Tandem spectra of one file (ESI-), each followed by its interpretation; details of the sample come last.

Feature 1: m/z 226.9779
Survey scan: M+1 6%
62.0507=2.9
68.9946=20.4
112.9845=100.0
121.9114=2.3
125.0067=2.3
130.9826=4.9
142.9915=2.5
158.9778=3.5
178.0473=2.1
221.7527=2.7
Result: Likely inorganic or metal-containing ion. Confidence 0.80. Elutes at 14.0 min. Energy setting: 30.

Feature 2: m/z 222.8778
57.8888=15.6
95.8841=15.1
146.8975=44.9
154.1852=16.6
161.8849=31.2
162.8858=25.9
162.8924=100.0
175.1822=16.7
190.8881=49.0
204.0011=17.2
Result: Likely inorganic or metal-containing ion. Confidence 0.80. Elutes at 14.1 min. Energy setting: 30.

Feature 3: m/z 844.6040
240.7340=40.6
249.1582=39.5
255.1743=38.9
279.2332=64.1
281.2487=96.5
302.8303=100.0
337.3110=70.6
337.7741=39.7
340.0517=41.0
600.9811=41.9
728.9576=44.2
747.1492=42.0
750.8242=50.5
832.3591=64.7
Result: Best ion formula, uncertain: C46H87NO10P-. A better scan would help confirm this. Much of the strong signal is not assigned to this ion. Elutes at 14.1 min. Energy setting: 30.

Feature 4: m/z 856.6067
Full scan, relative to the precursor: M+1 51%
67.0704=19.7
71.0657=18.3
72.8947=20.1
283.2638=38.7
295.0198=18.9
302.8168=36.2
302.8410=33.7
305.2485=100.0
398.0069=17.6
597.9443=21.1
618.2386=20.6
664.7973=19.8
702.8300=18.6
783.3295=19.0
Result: Ion C47H87NO10P-, likely [M+HCOO]- of C46H86NO8P; structure open. Much of the strong signal is not assigned to this ion. Elutes at 14.1 min. Energy setting: 30.

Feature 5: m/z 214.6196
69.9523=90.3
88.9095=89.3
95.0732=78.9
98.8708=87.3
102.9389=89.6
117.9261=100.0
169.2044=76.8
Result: Likely inorganic or metal-containing ion. Confidence 0.65. Elutes at 14.1 min. Energy setting: 30.

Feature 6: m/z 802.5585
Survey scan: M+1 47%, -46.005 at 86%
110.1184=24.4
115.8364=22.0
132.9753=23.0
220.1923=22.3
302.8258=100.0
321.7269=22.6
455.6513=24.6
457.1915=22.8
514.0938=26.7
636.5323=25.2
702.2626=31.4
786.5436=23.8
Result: Best ion formula, uncertain: C43H81NO10P-. This ion alone may not settle the call. Much of the strong signal is not assigned to this ion. Elutes at 14.2 min. Energy setting: 30.

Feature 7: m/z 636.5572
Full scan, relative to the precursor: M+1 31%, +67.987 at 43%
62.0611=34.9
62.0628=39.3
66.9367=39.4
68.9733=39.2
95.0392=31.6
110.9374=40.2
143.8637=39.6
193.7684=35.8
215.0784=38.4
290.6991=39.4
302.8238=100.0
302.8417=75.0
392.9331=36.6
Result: Likely inorganic or metal-containing ion. Confidence 0.65. Elutes at 14.2 min. Energy setting: 30.

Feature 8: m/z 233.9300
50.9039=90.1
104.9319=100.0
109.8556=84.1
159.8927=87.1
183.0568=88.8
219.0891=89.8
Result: Likely inorganic or metal-containing ion. Confidence 0.65. Elutes at 14.2 min. Energy setting: 30.

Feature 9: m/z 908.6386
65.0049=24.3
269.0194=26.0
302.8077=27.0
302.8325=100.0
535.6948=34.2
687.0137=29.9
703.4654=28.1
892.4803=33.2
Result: Best ion formula, uncertain: C51H91NO10P-. Much of the strong signal is not assigned to this ion. Elutes at 14.3 min. Energy setting: 30.

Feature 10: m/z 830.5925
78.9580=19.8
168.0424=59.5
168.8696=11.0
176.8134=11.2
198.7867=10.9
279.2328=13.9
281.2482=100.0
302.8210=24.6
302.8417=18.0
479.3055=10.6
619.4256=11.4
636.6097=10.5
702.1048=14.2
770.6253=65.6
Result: Likely the lipid PC 36:2 (C44H84NO8P, [M+HCOO]-). A better scan would help confirm this. Confidence 0.71. The spectrum may be mixed. Elutes at 14.3 min. Energy setting: 30.
Assigned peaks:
- m/z 78.9580 O3P-
- m/z 168.0424 C4H11NO4P-
- m/z 279.2328 C18H31O2-
- m/z 281.2482 C18H33O2-
- m/z 636.6097 C44H78NO-

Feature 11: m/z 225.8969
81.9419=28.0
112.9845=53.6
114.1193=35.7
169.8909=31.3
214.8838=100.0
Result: Likely inorganic or metal-containing ion. Confidence 0.65. Elutes at 14.3 min. Energy setting: 30.

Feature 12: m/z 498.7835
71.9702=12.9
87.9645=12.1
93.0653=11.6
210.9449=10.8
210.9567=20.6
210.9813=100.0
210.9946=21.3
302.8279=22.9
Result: Likely inorganic or metal-containing ion. Confidence 0.65. Elutes at 14.3 min. Energy setting: 30.

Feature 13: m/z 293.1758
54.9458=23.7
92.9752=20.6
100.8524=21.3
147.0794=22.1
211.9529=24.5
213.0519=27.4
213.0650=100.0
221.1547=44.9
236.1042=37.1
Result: Best ion formula, uncertain: C17H25O4-. Much of the strong signal is not assigned to this ion. Elutes at 14.3 min. Energy setting: 30.

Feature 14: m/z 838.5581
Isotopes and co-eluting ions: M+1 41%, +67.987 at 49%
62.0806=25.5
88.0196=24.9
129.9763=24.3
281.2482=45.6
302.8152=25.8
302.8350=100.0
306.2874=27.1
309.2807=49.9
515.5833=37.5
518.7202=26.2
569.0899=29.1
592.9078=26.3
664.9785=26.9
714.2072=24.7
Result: Best ion formula, uncertain: C44H82NNaO10P-. This ion alone may not settle the call. Much of the strong signal is not assigned to this ion. Elutes at 14.4 min. Energy setting: 30.

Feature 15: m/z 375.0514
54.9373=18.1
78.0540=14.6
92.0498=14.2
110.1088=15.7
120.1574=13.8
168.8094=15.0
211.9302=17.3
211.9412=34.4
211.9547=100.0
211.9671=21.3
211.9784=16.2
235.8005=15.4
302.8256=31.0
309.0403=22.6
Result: Likely inorganic or metal-containing ion. Confidence 0.65. Elutes at 14.4 min. Energy setting: 30.

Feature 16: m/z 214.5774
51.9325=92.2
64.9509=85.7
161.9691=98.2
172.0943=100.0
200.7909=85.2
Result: Likely inorganic or metal-containing ion. Confidence 0.65. The spectrum may be mixed. Elutes at 14.4 min. Energy setting: 30.

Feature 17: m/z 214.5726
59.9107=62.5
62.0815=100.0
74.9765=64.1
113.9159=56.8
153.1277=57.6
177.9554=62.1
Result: Likely inorganic or metal-containing ion. Confidence 0.65. Elutes at 14.4 min. Energy setting: 30.

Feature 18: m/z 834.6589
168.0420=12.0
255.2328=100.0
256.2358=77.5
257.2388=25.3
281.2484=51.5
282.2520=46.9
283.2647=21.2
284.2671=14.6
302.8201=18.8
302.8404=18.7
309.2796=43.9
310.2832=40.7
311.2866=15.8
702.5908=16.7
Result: A weak lead: PC O-36:0, C44H90NO7P, [M+CH3COO]-. The spectrum may be mixed. Elutes at 14.4 min. Energy setting: 30.

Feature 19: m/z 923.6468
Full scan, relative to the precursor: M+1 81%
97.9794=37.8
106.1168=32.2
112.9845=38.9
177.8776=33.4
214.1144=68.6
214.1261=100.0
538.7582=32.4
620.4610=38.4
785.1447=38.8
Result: Best ion formula, uncertain: C49H93N2NaO10P-. This ion alone may not settle the call. Elutes at 14.4 min. Energy setting: 30.

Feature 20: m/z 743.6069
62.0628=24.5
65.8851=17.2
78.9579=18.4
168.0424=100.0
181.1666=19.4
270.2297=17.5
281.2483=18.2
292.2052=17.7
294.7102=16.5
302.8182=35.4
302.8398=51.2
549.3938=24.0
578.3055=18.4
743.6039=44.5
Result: Likely the lipid SM 37:1;O2 (C42H85N2O6P, [M-H]-). Elutes at 14.4 min. Energy setting: 30.

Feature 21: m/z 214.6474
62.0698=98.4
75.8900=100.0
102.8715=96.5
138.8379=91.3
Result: Likely inorganic or metal-containing ion. Confidence 0.65. Elutes at 14.4 min. Energy setting: 30.

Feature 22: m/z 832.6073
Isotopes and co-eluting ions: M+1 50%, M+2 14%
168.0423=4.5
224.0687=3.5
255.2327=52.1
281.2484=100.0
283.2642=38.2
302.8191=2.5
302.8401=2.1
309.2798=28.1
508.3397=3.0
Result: Ion C45H87NO10P-, likely [M+HCOO]- of C44H86NO8P; structure open. Likely class: Glycerophospholipids. Confidence 0.83. Elutes at 14.4 min. Energy setting: 30.
Assigned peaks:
- m/z 168.0423 C4H11NO4P-
- m/z 255.2327 C16H31O2-
- m/z 281.2484 C18H33O2-
- m/z 283.2642 C18H35O2-
- m/z 309.2798 C20H37O2-

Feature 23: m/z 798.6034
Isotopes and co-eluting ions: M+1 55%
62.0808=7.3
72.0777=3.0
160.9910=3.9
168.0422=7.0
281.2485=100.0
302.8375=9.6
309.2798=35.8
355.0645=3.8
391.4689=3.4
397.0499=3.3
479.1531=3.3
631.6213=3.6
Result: Ion C45H85NO8P-, likely [M-H]- of C45H86NO8P; structure open. Likely class: Glycerophospholipids. Confidence 0.97. Elutes at 14.4 min. Energy setting: 30.
Assigned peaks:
- m/z 168.0422 C4H11NO4P-
- m/z 281.2485 C18H33O2-
- m/z 309.2798 C20H37O2-
Structure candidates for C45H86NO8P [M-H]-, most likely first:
- CCCCCCC=CCCCCCCCCCCCC(=O)OC(COC(=O)CCCCCCCCCC=CCCCCCC)COP(=O)(O)OCCN(C)C: 0.07
- Pe-nme2(20:1(11Z)/18:1(11Z)), CCCCCCC=CCCCCCCCCCC(=O)OC(COC(=O)CCCCCCCCCC=CCCCCCCCC)COP(=O)(O)OCCN(C)C: 0.05
- none of these: 0.88

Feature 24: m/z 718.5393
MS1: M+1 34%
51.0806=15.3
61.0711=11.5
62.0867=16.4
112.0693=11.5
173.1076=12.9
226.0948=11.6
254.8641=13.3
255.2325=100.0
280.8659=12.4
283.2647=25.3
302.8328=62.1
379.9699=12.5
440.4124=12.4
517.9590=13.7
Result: Likely the lipid PE 34:0 (C39H78NO8P, [M-H]-). Much of the strong signal is not assigned to this ion. Elutes at 14.5 min. Energy setting: 30.

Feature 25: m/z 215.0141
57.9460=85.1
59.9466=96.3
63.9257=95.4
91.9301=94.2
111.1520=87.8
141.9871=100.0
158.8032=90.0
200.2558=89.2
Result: Likely inorganic or metal-containing ion. Confidence 0.65. Elutes at 14.5 min. Energy setting: 30.

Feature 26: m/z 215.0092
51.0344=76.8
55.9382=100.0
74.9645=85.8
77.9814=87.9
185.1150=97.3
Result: Likely inorganic or metal-containing ion. Confidence 0.65. Elutes at 14.5 min. Energy setting: 30.

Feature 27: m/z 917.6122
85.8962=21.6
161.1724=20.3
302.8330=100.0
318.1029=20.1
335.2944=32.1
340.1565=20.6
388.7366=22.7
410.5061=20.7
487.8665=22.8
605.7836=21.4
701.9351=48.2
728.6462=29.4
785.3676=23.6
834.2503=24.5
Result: Best ion formula, uncertain: C49H90O13P-. Much of the strong signal is not assigned to this ion. Elutes at 14.5 min. Energy setting: 30.

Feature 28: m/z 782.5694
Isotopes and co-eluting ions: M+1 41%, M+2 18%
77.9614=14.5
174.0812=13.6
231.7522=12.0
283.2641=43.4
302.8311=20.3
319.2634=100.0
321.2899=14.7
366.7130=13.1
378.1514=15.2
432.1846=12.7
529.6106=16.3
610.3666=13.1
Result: Best ion formula, uncertain: C44H81NO8P-. This ion alone may not settle the call. Confidence 0.77. Elutes at 14.5 min. Energy setting: 30.
Assigned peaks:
- m/z 283.2641 C18H35O2-
- m/z 319.2634 C21H35O2-

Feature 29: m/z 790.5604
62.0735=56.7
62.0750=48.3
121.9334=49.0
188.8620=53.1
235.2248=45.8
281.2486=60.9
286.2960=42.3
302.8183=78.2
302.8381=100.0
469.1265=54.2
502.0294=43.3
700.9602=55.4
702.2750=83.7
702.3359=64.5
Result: Best ion formula, uncertain: C42H81NO10P-. Much of the strong signal is not assigned to this ion. The spectrum may be mixed. Elutes at 14.6 min. Energy setting: 30.

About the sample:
Mass spectrometer: Thermo Q Exactive HF-X Orbitrap
Method: data-dependent MS2, negative mode
Run type: pooled QC
Sample: material: Hep3B Cells; chromatography: Reversed phase; Thermo Accucore C30 (150 x 2.1mm,2.6um)
Title: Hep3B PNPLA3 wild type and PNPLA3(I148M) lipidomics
